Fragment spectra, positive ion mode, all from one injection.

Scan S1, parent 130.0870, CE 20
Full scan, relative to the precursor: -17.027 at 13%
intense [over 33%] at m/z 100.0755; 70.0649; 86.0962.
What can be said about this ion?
Ion C6H12NO2+, likely [M+H]+ of C6H11NO2; structure open. tR 4.5 min.
Peak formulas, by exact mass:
- 70.0649 C4H8N+
- 86.0962 C5H12N+
- 100.0755 C5H10NO+

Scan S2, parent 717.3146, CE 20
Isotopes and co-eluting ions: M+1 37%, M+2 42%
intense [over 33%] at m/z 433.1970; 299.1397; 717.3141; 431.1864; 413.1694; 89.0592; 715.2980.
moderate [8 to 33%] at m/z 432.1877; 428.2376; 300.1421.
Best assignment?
Fragments with one fitting formula: 89.0592 C4H9O2+. Tentative formulas, best first: C38H45N4O10+ (score 0.21, explains 100%); C43H45N2O8+ (score 0.09, explains 100%); C37H50ClN2O10+ (score 0.09, explains 100%). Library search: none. tR 4.6 min.

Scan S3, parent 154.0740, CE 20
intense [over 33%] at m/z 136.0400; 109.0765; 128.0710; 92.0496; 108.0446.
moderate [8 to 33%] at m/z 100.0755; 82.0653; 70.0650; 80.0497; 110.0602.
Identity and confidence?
Fragments with one fitting formula: 109.0765 C6H9N2+. Formula: undetermined. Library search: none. tR 4.6 min.

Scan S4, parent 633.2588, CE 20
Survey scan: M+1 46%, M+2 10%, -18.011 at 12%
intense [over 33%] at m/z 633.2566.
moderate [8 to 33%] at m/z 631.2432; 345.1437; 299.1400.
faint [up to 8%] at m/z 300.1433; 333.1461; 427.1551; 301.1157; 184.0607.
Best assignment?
Tentative composition C33H37N4O9+. This spectrum alone may not be enough to confirm it. tR 4.6 min.
Peak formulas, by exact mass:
- 184.0607 C8H10NO4+
- 299.1400 C17H19N2O3+
- 301.1157 C11H17N4O6+
- 333.1461 C17H21N2O5+
- 633.2566 C33H37N4O9+ (precursor)

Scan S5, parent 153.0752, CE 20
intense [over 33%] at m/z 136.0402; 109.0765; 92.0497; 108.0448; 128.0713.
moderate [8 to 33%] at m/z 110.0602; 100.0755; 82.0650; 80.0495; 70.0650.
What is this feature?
Fragments with one fitting formula: 70.0650 C4H8N+. Formula: undetermined. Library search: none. tR 4.7 min.

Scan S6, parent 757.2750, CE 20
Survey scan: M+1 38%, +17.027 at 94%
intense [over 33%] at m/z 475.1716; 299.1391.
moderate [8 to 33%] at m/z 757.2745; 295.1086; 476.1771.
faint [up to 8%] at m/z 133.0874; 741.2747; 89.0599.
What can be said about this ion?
Tentative formulas, best first: C42H42N2NaO10+ (score 0.33, explains 100%). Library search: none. tR 4.8 min.

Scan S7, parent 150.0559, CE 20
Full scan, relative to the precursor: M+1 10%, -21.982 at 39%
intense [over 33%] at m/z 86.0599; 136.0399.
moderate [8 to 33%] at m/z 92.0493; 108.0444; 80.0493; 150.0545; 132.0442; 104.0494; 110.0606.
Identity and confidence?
Tentative composition C8H8NO2+. tR 4.9 min.
Peak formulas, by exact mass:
- 80.0493 C5H6N+
- 92.0493 C6H6N+
- 104.0494 C7H6N+
- 108.0444 C6H6NO+
- 132.0442 C8H6NO+
- 136.0399 C7H6NO2+
- 150.0545 C8H8NO2+ (precursor)

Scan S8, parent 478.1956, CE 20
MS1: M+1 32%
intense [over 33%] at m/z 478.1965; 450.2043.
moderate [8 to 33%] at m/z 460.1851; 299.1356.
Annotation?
Tentative composition C22H24N9O4+. Another ion of the same compound would help confirm this. tR 4.9 min.
Peak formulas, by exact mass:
- 299.1356 C13H15N8O+
- 450.2043 C21H24N9O3+
- 460.1851 C22H22N9O3+
- 478.1965 C22H24N9O4+ (precursor)

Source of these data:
Source: Homo sapiens
Instrument: Bruker Impact II QqTOF
Sample metadata: clinical group: decompensated NAFLD-related cirrhosis; material: serum; method: HILIC; SeQuant ZIC-pHILIC Column; Bruker Impact II QqTOF; chromatography: HILIC; SeQuant ZIC-pHILIC Column
Title: Cirrhosis-related metabolomics study
Accession: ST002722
